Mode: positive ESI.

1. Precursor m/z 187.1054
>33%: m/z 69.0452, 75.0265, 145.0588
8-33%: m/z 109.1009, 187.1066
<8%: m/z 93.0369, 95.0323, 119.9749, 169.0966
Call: Losses from the precursor: C3H6 to 145.0588. Observed at 10.6 min.

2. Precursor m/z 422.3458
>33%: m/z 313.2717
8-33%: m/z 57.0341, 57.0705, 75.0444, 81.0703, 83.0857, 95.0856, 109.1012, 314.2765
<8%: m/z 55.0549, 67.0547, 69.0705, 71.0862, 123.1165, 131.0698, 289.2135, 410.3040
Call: [M+NH4]+ of C22H44O6; a weak lead is [3-(2,3-dihydroxypropoxy)-2-hydroxypropyl] hexadecanoate, CCCCCCCCCCCCCCCC(=O)OCC(O)COCC(O)CO or something close to it. Class: Glycerolipids. Observed at 10.7 min.
Possible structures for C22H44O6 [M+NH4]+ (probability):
- [3-(2,3-dihydroxypropoxy)-2-hydroxypropyl] hexadecanoate, CCCCCCCCCCCCCCCC(=O)OCC(O)COCC(O)CO (0.42)
- CC(C)CCCCCCCCCCCCC(=O)OCC(O)COCC(O)CO (0.05)
- CCCCCCCCCCCCCCCC(=O)OC(CO)COCC(O)CO (in silico) (0.05)
- [2-(2,3-dihydroxypropoxy)-3-hydroxypropyl] hexadecanoate, CCCCCCCCCCCCCCCC(=O)OCC(CO)OCC(O)CO (0.04)
- something else (0.44)
Peak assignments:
- 55.0549 = C4H7+
- 57.0341 = C3H5O+
- 57.0705 = C4H9+
- 67.0547 = C5H7+
- 69.0705 = C5H9+
- 71.0862 = C5H11+
- 75.0444 = C3H7O2+
- 81.0703 = C6H9+
- 83.0857 = C6H11+
- 95.0856 = C7H11+
- 109.1012 = C8H13+
- 123.1165 = C9H15+
- 131.0698 = C6H11O3+
- 313.2717 = C19H37O3+

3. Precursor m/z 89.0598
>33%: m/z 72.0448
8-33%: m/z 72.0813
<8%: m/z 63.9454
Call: Tentative composition C4H9O2+. Possibly formed in the source. Much of the strong signal is not assigned to this ion. Observed at 10.9 min.

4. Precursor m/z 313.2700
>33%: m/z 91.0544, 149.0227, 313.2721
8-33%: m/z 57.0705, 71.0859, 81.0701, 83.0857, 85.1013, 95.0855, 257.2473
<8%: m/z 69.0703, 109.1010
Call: A weak lead: MG 16:0, C19H38O4, [M+H-H2O]+. Observed at 11.1 min.
Peak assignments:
- 57.0705 = C4H9+
- 69.0703 = C5H9+
- 71.0859 = C5H11+
- 81.0701 = C6H9+
- 83.0857 = C6H11+
- 85.1013 = C6H13+
- 91.0544 = C7H7+
- 95.0855 = C7H11+
- 109.1010 = C8H13+
- 257.2473 = C16H33O2+ loss of C3H4O
- 313.2721 = C19H37O3+ (precursor)

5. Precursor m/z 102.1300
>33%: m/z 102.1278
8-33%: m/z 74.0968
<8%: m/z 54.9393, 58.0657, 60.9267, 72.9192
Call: Ion C6H16N+, likely [M+H]+ of C6H15N; structure open. Class: Organonitrogen compounds. Observed at 13.2 min.
Possible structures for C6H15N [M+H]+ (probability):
- Triethylamine, CCN(CC)CC (0.26)
- hexylamine, CCCCCCN (0.17)
- something else (0.57)
Peak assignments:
- 58.0657 = C3H8N+ loss of C3H8
- 74.0968 = C4H12N+ loss of C2H4
- 102.1278 = C6H16N+ (precursor)

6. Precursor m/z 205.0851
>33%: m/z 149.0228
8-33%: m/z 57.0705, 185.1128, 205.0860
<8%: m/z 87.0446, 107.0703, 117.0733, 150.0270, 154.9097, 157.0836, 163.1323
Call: Composition C12H13O3+; not identified further. A better scan would help confirm this. Observed at 13.7 min.
Possible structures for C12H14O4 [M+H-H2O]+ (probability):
- Diethyl phthalate, CCOC(=O)c1ccccc1C(=O)OCC (0.30)
- Monobutyl phthalate, CCCCOC(=O)c1ccccc1C(=O)O (0.05)
- something else (0.65)
Peak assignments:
- 57.0705 = C4H9+
- 87.0446 = C4H7O2+
- 149.0228 = C8H5O3+ loss of C4H8
- 205.0860 = C12H13O3+ (precursor)

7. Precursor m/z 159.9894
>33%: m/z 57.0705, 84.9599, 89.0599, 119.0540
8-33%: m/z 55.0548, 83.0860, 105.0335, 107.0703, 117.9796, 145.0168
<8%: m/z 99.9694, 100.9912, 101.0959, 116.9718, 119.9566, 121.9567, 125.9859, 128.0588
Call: Losses from the precursor: C2H2O to 117.9796. Observed at 14.2 min.

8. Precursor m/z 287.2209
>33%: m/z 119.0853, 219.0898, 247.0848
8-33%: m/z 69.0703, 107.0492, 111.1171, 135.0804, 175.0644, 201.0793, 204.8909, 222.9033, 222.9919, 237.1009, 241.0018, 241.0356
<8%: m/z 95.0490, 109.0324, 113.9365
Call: Tentative composition C16H31O4+. Much of the strong signal is not assigned to this ion. Observed at 14.2 min.

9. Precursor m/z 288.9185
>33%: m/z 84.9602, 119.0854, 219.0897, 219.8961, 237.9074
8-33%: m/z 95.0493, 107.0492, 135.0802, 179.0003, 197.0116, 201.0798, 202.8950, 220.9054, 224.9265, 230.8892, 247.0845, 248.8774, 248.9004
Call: Unassigned. Observed at 14.3 min.

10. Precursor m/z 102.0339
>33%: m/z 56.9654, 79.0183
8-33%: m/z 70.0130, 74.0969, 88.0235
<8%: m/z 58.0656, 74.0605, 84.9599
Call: Not annotated. Observed at 14.6 min.

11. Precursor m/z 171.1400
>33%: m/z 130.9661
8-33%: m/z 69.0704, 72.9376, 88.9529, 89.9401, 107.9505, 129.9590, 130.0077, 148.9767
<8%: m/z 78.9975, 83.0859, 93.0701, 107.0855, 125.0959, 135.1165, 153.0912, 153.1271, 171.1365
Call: Fragments with one fitting formula: 83.0859 C6H11+, 69.0704 C5H9+. Observed at 15.0 min.

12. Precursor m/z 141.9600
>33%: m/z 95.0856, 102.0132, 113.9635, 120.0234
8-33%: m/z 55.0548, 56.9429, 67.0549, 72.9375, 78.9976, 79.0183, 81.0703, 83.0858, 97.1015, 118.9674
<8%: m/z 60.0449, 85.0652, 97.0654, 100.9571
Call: No annotation. Observed at 15.0 min.

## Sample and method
The study covers: Bacteria, Fungi
Instrument: Q Exactive Plus
Preparation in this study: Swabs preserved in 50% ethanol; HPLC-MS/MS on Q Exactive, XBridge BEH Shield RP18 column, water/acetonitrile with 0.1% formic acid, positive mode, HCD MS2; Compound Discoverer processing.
Material: building material coupon swab
Setting: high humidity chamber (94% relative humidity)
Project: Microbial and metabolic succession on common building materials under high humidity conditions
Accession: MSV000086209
